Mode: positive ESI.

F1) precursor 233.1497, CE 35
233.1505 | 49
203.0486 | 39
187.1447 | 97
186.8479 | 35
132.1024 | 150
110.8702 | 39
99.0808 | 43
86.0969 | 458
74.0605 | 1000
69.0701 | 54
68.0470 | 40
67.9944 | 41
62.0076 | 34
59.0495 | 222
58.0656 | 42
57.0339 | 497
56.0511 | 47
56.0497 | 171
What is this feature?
Likely formula C10H20N2O4 ([M+H]+, ion C10H21N2O4+). (p = 0.95) The spectrum may be mixed. It comes off at 3.8 min.
Candidates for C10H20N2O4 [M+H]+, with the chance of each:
Threonylleucine, CC(C)CC(NC(=O)C(N)C(C)O)C(=O)O (0.30)
Thr-Ile, CCC(C)C(NC(=O)C(N)C(C)O)C(=O)O (0.10)
other (0.60)

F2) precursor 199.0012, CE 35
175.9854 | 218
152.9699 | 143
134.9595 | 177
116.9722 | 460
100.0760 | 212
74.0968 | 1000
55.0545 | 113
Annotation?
Reads as inorganic or metal-containing ion. (p = 0.80) The spectrum may be mixed. It comes off at 3.8 min.

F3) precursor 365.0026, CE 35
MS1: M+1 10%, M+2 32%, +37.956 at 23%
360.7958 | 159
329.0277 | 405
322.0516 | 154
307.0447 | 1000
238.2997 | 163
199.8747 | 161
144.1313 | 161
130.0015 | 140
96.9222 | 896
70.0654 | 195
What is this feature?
Precursor loses HCl to 329.0277. It comes off at 3.6 min.

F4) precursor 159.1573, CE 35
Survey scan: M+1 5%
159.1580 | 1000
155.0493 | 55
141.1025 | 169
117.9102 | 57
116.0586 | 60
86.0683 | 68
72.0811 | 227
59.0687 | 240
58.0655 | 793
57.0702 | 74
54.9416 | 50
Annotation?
Likely 2,2,6,6-Tetramethyl-4-piperidinol, CC1(C)CC(O)CC(C)(C)N1 (C9H19NO, [M+H]+). What was isolated is the M+1 isotope of that ion. (p = 0.72). It comes off at 3.4 min.

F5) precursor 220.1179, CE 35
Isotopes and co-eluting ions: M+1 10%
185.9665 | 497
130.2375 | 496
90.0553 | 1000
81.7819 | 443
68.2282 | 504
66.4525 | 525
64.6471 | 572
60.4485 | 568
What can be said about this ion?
Ion formula C9H18NO5+; adduct and structure open. This scan alone may not settle the call. Some main peaks are unassigned, so the spectrum may be mixed. It comes off at 3.8 min.

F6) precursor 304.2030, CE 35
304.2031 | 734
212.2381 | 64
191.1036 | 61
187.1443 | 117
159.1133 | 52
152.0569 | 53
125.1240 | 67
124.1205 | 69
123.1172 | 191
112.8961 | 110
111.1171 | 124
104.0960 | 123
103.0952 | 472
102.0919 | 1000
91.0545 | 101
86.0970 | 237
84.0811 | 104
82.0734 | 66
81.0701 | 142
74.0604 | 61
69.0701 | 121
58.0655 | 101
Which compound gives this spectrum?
Tentatively CC1(C)CC(OC(=O)CCC(=O)O)CC(C)(C)N1CCO (C15H27NO5, [M+H]+). What was isolated is the M+2 isotope of that ion. (p = 0.55) The spectrum may be mixed. It comes off at 3.8 min.

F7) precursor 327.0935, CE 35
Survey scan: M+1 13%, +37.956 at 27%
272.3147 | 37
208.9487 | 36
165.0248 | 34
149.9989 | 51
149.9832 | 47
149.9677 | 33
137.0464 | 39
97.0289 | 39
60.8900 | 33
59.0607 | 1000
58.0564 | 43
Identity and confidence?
Formula candidates: C12H15N4O7+ (score 0.74, explains 60%). The first would be C12H14N4O7 as [M+H]+. It comes off at 3.4 min.

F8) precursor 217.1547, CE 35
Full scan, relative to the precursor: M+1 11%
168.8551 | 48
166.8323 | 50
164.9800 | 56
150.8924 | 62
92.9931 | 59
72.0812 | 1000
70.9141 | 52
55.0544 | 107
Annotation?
Tentatively Valylvaline, CC(C)C(N)C(=O)NC(C(=O)O)C(C)C or a related isomer (C10H20N2O3, [M+H]+). (p = 0.57). It comes off at 3.4 min.
Candidates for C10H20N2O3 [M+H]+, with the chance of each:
Valylvaline, CC(C)C(N)C(=O)NC(C(=O)O)C(C)C (0.57)
other (0.43)

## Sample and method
Source: Vibrio cholerae
Mass spectrometer: Thermo Fusion Orbitrap
Strain: N16961 background
Method: hilic pos
Material: bacterial cells
Sample: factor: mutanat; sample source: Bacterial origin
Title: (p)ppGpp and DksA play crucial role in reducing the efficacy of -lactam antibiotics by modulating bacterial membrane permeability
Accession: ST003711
